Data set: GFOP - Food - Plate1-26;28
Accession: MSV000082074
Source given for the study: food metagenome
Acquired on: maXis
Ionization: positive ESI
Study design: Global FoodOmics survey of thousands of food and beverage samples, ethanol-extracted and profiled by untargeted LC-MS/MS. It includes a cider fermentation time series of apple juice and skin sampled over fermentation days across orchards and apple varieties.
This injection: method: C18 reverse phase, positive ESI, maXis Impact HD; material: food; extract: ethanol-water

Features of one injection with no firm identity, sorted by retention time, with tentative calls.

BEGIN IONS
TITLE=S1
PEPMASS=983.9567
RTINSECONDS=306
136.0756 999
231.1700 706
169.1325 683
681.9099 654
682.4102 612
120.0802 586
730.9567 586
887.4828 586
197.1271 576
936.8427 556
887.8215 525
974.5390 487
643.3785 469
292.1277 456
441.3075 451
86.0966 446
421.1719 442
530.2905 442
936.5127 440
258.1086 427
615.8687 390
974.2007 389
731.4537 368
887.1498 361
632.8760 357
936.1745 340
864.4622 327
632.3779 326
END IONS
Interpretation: Low-mass fragments fit 136.0756 C8H10NO+, 120.0802 C8H10N+, 86.0966 C5H12N+.

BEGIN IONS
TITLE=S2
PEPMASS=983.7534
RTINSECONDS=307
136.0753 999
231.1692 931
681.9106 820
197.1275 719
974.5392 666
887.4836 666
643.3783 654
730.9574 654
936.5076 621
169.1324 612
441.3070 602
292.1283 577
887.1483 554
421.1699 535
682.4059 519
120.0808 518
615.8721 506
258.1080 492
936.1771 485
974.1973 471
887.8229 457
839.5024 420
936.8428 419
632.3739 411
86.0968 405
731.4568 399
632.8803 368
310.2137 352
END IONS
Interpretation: Low-mass fragments fit 136.0753 C8H10NO+, 120.0808 C8H10N+, 86.0968 C5H12N+.

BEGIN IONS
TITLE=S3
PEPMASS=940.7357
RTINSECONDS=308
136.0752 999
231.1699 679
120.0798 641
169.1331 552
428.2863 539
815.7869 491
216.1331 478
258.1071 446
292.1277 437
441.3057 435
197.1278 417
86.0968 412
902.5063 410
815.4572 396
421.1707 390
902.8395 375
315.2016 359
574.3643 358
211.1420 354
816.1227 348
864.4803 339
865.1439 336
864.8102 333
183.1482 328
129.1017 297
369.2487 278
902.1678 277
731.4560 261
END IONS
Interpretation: Low-mass fragments fit 169.1331 C9H17N2O+, 120.0798 C8H10N+, 86.0968 C5H12N+.

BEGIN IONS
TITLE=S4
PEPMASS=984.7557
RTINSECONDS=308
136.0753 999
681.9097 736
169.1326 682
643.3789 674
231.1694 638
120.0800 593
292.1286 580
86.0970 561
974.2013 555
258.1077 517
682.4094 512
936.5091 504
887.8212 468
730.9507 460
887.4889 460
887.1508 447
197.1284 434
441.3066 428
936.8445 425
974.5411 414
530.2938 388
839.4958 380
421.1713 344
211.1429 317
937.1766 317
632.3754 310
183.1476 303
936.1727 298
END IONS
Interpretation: Low-mass fragments fit 136.0753 C8H10NO+, 120.0800 C8H10N+, 86.0970 C5H12N+.

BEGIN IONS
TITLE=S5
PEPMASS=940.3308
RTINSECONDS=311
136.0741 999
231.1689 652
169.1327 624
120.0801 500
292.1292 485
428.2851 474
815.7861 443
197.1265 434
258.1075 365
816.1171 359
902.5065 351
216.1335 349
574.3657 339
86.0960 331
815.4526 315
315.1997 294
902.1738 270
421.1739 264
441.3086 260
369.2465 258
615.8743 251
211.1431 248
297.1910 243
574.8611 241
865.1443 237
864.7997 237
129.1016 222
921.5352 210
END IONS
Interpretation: Low-mass fragments fit 120.0801 C8H10N+, 86.0960 C5H12N+.

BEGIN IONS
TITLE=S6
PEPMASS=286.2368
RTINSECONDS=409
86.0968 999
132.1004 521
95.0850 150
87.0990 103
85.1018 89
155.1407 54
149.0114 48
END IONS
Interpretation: Tentatively 2-(decanoylamino)hexanoic acid, CCCCCCCCCC(=O)NC(CCCC)C(=O)O or a related isomer (C16H31NO3, [M+H]+). Class: Carboxylic acids and derivatives. Confidence 0.51.
Annotated peaks: 85.1018 C6H13+ | 86.0968 C5H12N+ | 95.0850 C7H11+ | 132.1004 C6H14NO2+
Possible structures for C16H31NO3 [M+H]+ (probability): Leu-C10:0, CCCCCCCCCC(=O)NC(CC(C)C)C(=O)O, p=30% | 2-(decanoylamino)hexanoic acid, CCCCCCCCCC(=O)NC(CCCC)C(=O)O, p=4% | 2-(decanoylamino)-3-methylpentanoic acid, CCCCCCCCCC(=O)NC(C(=O)O)C(C)CC (in silico), p=3% | other, p=63%

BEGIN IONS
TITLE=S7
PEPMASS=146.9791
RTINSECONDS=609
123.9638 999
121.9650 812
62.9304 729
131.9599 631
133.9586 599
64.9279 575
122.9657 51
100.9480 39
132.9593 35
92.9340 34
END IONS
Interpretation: Reads as inorganic or metal-containing ion. Confidence 0.80.

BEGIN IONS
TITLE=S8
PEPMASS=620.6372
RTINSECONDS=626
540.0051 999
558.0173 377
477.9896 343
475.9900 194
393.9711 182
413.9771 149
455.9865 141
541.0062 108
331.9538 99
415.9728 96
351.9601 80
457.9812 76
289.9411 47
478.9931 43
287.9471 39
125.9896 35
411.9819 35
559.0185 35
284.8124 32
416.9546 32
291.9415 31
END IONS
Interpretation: Reads as inorganic or metal-containing ion. Confidence 0.80.
